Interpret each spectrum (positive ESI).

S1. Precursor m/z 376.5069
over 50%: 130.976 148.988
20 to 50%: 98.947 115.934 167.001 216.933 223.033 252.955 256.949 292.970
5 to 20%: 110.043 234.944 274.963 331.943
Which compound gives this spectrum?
Reads as inorganic or metal-containing ion. Eluted at 580 s.

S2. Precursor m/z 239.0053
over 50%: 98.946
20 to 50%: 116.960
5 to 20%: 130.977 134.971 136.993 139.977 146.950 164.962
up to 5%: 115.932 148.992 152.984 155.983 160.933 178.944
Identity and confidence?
Reads as inorganic or metal-containing ion. Eluted at 599 s.

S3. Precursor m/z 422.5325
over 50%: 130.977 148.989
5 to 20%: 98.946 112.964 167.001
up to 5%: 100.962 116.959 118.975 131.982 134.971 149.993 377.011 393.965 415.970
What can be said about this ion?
Reads as inorganic or metal-containing ion. Eluted at 581 s.

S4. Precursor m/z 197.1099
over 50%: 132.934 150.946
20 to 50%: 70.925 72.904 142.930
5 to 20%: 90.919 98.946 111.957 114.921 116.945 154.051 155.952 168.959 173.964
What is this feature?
Reads as inorganic or metal-containing ion. A better scan would help confirm this. Eluted at 589 s.

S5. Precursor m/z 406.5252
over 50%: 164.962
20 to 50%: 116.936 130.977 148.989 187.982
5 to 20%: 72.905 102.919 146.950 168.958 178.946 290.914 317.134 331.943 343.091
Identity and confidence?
Reads as inorganic or metal-containing ion. Eluted at 596 s.

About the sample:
Source given for the study: Skin microbe isolates
MS platform: impact HD
Sample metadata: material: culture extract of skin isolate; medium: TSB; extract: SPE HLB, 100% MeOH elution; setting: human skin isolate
Project: Human Skin Microbiome Isolates
Tags: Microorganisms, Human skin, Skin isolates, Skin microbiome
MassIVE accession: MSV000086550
